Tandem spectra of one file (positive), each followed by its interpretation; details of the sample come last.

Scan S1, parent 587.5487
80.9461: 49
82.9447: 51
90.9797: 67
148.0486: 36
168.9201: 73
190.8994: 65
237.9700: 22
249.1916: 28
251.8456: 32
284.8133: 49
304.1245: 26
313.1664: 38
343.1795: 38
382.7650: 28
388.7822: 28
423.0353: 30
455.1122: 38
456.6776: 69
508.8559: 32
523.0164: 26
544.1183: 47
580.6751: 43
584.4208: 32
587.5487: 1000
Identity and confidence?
Composition C36H72N2NaO2+; not identified further. This ion alone may not settle the call. It comes off at 786 s.

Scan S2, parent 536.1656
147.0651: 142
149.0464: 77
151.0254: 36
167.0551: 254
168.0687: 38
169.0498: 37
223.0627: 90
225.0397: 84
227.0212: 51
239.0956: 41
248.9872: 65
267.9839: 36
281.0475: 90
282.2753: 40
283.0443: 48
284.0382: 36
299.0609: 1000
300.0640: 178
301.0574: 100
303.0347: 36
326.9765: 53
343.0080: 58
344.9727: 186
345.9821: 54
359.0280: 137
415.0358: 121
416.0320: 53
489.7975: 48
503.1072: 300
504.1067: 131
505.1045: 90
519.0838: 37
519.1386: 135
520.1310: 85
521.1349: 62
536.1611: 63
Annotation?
Reads as siloxane background ion. Estimated probability 0.95. It comes off at 811 s.

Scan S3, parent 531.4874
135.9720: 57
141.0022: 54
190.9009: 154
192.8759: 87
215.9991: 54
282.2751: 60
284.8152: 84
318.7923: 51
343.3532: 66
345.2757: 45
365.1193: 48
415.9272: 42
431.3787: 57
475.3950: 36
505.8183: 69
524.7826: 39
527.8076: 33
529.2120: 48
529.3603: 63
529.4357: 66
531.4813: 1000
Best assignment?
Composition C32H64N2NaO2+; not identified further. This ion alone may not settle the call. It comes off at 799 s.

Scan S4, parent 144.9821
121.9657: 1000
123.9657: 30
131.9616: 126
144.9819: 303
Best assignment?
Reads as inorganic or metal-containing ion. Estimated probability 0.80. It comes off at 809 s.

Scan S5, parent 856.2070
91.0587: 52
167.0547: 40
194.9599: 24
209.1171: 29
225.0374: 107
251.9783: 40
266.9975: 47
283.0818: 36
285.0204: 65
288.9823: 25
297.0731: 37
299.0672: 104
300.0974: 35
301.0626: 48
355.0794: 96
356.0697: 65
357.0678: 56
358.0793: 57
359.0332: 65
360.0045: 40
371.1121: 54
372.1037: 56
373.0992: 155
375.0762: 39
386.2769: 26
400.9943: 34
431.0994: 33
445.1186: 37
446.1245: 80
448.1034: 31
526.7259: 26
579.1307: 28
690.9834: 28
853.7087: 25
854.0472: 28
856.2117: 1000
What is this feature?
Tentative composition C42H40NaO18+. The selected precursor is its M+1 isotope peak. Estimated probability 0.53. It comes off at 803 s.

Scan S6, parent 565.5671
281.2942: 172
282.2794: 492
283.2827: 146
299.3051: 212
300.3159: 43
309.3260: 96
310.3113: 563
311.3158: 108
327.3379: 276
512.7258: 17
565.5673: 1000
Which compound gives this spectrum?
[M+H]+ of C36H72N2O2; probably N-[2-(hexadecanoylamino)ethyl]octadecanamide, CCCCCCCCCCCCCCCCCC(=O)NCCNC(=O)CCCCCCCCCCCCCCC or a near isomer. Likely class: Fatty Acyls. Estimated probability 0.73. It comes off at 788 s.
Possible structures for C36H72N2O2 [M+H]+ (probability): N-[2-(hexadecanoylamino)ethyl]octadecanamide, CCCCCCCCCCCCCCCCCC(=O)NCCNC(=O)CCCCCCCCCCCCCCC (0.73); none of these (0.27)
Fragment ions: 281.2942 C18H37N2+; 282.2794 C18H36NO+; 299.3051 C18H39N2O+; 309.3260 C20H41N2+; 310.3113 C20H40NO+; 327.3379 C20H43N2O+; 565.5673 C36H73N2O2+ (precursor)

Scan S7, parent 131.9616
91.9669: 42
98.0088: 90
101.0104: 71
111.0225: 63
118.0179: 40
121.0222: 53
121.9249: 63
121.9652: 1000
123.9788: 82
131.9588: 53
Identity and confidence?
Reads as inorganic or metal-containing ion. Estimated probability 0.80. It comes off at 755 s.

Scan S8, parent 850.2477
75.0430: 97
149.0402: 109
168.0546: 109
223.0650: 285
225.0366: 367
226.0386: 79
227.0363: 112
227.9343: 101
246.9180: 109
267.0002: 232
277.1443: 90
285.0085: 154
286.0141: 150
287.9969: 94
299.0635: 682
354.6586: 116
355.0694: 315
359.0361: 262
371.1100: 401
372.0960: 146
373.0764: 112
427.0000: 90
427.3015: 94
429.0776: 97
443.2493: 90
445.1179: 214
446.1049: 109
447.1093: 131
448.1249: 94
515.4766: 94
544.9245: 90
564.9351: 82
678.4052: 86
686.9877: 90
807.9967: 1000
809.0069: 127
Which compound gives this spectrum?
Reads as siloxane background ion. This scan alone may not settle the call. Estimated probability 0.93. It comes off at 804 s.

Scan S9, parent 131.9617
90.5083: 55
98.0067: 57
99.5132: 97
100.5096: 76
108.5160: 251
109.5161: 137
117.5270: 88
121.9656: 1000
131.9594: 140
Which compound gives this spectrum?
Reads as inorganic or metal-containing ion. This scan alone may not settle the call. Estimated probability 0.78. It comes off at 754 s.

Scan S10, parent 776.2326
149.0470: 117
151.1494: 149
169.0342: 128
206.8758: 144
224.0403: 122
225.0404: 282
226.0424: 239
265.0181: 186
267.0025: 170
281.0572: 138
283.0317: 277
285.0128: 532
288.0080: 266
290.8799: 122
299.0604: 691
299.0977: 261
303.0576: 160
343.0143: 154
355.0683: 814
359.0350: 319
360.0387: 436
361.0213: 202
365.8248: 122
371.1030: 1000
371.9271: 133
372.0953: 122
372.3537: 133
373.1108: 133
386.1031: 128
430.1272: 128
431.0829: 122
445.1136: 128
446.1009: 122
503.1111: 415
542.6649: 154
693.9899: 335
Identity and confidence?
Reads as siloxane background ion. This scan alone may not settle the call. Estimated probability 0.93. It comes off at 765 s.

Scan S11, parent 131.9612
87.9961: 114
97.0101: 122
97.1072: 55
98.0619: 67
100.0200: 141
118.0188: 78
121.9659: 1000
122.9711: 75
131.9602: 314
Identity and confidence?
Reads as inorganic or metal-containing ion. This scan alone may not settle the call. Estimated probability 0.72. It comes off at 793 s.

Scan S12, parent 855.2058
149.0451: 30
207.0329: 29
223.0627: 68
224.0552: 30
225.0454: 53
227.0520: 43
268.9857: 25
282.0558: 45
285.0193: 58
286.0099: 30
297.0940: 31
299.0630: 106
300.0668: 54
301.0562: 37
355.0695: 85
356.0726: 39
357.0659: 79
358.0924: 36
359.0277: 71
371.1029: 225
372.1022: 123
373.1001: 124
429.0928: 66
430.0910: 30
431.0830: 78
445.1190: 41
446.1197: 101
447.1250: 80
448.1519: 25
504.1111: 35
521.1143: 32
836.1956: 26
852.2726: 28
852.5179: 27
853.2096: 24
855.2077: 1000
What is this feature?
Tentative composition C42H40NaO18+. This scan alone may not settle the call. Estimated probability 0.78. It comes off at 803 s.
Fragment ions: 149.0451 C5H9O5+; 227.0520 C8H12NaO6+; 301.0562 C12H13O9+; 855.2077 C42H40NaO18+ (precursor)

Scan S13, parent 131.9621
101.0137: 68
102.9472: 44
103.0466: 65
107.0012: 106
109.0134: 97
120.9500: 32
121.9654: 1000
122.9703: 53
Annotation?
Reads as inorganic or metal-containing ion. This scan alone may not settle the call. Estimated probability 0.70. It comes off at 730 s.

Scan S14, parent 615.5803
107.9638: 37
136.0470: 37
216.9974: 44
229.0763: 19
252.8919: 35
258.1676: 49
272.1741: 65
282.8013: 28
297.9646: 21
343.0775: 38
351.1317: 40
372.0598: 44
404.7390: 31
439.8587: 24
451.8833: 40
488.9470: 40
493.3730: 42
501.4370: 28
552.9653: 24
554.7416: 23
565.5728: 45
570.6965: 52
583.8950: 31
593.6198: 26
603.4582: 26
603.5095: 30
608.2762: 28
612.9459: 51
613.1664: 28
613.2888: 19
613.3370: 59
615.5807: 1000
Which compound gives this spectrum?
Tentative composition C38H76N2NaO2+. This ion alone may not settle the call. It comes off at 784 s.

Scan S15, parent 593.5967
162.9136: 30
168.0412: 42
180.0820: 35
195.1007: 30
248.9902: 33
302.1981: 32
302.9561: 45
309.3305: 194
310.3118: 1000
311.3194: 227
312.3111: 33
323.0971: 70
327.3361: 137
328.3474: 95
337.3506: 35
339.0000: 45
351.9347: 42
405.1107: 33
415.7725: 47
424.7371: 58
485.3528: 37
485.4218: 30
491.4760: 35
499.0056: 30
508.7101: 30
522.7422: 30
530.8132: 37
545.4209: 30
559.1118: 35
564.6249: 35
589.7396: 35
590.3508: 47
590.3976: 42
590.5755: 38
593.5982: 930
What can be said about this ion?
Likely formula C38H76N2O2 ([M+H]+, ion C38H77N2O2+). Likely class: Fatty Acyls. Estimated probability 0.77. It comes off at 783 s.
Possible structures for C38H76N2O2 [M+H]+ (probability): CCCCCCCCCCCCCCCCCC(=O)NCCNC(=O)CCCCCCCCCCCCCCCCC (0.44); CC(C)CCCCCCCCCCCCCCC(=O)NCCNC(=O)CCCCCCCCCCCCCCC(C)C (0.10); CCCCCCCCCCCCCCCC(C)C(=O)NCCNC(=O)C(C)CCCCCCCCCCCCCCC (0.04); none of these (0.42)
Fragment ions: 310.3118 C20H40NO+; 327.3361 C20H43N2O+; 593.5982 C38H77N2O2+ (precursor)

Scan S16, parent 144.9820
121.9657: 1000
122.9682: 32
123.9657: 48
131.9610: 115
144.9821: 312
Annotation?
Reads as inorganic or metal-containing ion. Estimated probability 0.80. It comes off at 778 s.

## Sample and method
Source: Citrus sinensis
Instrument: maXis 4G
Study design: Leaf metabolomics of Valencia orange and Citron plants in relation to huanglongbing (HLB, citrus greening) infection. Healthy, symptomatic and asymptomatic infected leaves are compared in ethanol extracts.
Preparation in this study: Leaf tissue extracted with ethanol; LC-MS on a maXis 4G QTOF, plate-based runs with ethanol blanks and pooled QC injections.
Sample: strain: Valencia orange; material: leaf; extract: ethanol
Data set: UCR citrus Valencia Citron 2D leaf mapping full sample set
